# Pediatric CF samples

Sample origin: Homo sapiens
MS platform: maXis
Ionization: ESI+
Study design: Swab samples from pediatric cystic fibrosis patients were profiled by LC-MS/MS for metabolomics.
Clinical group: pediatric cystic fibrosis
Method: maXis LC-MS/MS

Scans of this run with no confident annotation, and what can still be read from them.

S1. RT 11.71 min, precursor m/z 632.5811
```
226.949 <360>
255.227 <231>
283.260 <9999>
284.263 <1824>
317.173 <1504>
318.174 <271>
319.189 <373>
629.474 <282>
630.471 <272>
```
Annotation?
Ion C37H78NO6+, likely [M+NH4]+ of C37H74O6; structure open. Some main peaks are unassigned, so the spectrum may be mixed.

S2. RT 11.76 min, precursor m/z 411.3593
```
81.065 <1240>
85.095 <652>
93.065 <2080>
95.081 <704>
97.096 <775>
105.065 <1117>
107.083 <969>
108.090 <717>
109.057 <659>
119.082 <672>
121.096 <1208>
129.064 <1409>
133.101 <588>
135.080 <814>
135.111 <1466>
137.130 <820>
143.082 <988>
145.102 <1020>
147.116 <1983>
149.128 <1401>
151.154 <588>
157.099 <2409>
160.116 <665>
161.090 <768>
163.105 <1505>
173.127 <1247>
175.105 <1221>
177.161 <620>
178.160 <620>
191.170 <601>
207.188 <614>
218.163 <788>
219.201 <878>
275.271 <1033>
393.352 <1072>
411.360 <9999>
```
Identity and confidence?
Composition C29H47O+; not identified further. A better scan would help confirm this. Some main peaks are unassigned, so the spectrum may be mixed.

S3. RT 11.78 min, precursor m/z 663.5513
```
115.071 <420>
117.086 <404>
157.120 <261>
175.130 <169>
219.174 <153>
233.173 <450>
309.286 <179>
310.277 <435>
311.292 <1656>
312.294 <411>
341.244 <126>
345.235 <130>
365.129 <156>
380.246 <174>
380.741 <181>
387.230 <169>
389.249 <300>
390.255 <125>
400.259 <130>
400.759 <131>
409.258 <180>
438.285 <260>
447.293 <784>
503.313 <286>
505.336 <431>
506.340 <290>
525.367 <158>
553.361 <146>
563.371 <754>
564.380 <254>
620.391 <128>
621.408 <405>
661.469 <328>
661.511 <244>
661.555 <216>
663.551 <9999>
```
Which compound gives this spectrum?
Tentative composition C41H75O6+. A better scan would help confirm this.

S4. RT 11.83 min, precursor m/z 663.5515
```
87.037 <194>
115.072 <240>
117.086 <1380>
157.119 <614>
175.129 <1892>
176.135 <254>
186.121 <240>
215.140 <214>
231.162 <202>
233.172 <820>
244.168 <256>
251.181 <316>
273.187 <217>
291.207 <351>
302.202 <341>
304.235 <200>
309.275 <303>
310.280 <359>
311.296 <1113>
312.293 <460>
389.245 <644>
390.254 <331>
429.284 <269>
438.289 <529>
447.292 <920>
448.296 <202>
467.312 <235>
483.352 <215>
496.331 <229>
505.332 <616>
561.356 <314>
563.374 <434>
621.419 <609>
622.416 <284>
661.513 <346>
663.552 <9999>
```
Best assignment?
Tentative composition C41H75O6+. A better scan would help confirm this.

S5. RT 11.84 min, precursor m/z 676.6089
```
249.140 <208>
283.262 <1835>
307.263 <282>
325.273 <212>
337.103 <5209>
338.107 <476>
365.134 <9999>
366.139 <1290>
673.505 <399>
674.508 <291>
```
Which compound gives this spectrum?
Tentative composition C39H82NO7+.

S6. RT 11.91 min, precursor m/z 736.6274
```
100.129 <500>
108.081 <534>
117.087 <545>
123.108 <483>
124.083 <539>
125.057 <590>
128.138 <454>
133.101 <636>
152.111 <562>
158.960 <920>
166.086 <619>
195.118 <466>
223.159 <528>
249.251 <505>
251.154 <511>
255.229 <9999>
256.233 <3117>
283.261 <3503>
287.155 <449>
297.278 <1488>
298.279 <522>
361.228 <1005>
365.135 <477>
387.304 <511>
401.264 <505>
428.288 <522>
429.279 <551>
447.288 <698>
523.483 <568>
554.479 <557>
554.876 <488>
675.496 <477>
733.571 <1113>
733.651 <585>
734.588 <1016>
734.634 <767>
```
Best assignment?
By mass alone: 133.101 C10H13+, 108.081 C7H10N+. No formula scored well. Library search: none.

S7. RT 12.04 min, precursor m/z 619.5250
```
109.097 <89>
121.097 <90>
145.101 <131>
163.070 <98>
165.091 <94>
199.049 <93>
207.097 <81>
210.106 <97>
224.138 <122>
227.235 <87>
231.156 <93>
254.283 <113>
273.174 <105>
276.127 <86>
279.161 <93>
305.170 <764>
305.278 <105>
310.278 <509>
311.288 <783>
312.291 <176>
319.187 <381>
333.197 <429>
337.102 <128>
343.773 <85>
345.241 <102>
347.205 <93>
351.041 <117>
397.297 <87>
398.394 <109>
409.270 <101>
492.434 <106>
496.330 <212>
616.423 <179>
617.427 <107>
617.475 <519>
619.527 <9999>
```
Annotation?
Tentative composition C37H72NaO5+. This ion alone may not settle the call.

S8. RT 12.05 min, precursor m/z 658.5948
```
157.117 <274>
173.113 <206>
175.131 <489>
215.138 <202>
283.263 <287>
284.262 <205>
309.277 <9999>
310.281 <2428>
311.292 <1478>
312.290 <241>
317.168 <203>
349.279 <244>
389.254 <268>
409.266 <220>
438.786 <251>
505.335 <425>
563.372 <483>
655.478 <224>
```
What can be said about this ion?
Tentative composition C39H80NO6+.
Peak assignments: 309.277 C20H37O2+ | 311.292 C20H39O2+
Chance of each structure for C39H76O6 [M+NH4]+: CCCCCCCCC=CCCCCCCCC(=O)OCCOCCOCCOCCOCCCCCCCCCCCCC (in silico) (0.15) | none of these (0.85)

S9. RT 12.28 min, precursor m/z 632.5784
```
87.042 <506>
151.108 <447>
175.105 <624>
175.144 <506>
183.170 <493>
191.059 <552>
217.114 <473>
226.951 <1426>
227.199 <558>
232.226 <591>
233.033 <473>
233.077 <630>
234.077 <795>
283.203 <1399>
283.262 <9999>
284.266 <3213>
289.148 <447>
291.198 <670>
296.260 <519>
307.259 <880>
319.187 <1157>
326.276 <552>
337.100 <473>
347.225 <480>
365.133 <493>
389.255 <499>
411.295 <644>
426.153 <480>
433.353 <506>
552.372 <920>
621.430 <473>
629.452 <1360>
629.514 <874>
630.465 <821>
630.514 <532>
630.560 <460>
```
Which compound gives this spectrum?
Tentatively CCCCCCCCCCCCCCCC(=O)OCCOCCOCCOCCOCCCCCCCCCCCCC or a related isomer (C37H74O6, [M+NH4]+). A better scan would help confirm this.
Peak assignments: 227.199 C14H27O2+ | 232.226 C13H30NO2+ | 283.262 C18H35O2+ | 433.353 C24H49O6+
Chance of each structure for C37H74O6 [M+NH4]+: CCCCCCCCCCCCCCCC(=O)OCCOCCOCCOCCOCCCCCCCCCCCCC (0.36) | none of these (0.64)

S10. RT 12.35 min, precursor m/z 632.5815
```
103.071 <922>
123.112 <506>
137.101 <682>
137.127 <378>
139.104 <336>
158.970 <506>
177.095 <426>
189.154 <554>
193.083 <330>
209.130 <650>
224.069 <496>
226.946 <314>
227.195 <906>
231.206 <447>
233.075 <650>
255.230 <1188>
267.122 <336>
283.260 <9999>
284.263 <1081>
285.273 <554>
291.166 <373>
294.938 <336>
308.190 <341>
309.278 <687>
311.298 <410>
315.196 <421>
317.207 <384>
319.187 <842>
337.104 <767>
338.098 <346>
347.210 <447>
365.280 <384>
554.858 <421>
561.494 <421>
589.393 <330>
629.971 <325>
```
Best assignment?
Composition C37H78NO6+; not identified further. A better scan would help confirm this.

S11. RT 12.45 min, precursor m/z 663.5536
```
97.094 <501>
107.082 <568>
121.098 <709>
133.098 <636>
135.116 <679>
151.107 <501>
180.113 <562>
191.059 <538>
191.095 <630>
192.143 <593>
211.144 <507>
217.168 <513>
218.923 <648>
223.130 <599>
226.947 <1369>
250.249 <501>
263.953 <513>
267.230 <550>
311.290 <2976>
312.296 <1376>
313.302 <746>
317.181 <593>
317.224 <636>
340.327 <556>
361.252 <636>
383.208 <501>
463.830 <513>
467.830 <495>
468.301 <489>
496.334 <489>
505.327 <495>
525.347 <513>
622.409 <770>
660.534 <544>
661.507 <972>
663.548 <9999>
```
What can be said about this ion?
By mass alone: 151.107 C5H15N2O3+, 135.116 C10H15+. No formula scored well. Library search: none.

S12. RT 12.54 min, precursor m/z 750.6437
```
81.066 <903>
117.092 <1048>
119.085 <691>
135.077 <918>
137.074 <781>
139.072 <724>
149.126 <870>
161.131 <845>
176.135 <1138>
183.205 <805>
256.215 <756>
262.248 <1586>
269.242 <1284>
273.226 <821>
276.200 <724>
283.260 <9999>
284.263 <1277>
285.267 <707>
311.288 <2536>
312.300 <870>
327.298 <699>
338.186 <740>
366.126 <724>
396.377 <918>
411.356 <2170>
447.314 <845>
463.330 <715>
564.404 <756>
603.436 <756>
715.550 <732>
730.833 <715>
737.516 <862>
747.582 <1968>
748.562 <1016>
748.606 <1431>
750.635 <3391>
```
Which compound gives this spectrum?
By mass alone: 119.085 C9H11+. No formula scored well. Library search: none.

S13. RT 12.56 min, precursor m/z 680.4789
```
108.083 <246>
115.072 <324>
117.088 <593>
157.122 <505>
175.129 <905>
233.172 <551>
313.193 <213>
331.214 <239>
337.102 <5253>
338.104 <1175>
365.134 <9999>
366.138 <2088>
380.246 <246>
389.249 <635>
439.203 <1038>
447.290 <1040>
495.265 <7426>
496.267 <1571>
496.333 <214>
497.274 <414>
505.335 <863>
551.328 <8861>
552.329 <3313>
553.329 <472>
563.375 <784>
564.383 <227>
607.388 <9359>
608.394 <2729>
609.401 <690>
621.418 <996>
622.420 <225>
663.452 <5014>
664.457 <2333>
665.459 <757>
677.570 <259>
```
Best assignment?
Tentative composition C42H67NO4P+. Class: Organic phosphoric acids and derivatives. A better scan would help confirm this.
Peak assignments: 439.203 C26H32O4P+ | 495.265 C30H40O4P+ | 551.328 C34H48O4P+ | 607.388 C38H56O4P+ (C4H11N lost) | 663.452 C42H64O4P+ (NH3 lost)

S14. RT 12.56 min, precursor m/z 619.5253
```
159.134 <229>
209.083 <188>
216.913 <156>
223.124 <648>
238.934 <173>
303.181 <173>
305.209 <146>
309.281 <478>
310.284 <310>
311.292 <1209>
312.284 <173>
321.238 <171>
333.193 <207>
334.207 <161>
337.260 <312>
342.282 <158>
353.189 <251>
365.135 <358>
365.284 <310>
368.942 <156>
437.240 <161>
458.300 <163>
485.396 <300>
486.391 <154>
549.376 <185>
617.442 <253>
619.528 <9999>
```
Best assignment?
Tentative composition C37H72NaO5+. This ion alone may not settle the call.

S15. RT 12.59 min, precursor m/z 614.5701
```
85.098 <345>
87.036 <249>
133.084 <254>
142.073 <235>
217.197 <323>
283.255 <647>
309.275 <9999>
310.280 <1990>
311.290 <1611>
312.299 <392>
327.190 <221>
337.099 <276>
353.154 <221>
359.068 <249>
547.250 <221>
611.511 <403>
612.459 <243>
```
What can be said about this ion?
Tentative composition C37H76NO5+. A better scan would help confirm this. Some main peaks are unassigned, so the spectrum may be mixed.

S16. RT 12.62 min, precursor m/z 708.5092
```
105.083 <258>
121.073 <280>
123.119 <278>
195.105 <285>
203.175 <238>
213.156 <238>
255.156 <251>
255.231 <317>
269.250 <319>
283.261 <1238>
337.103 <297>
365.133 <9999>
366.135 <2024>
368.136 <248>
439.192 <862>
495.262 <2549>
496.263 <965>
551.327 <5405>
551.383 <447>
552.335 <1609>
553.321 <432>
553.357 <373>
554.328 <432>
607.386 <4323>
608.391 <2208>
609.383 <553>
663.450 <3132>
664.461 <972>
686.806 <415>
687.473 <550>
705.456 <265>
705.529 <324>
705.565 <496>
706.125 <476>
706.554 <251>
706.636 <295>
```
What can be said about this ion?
Precursor loses C2H7N to 663.450. Ranked ion formulas (unconfirmed): C44H71NO4P+, score 0.13. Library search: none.
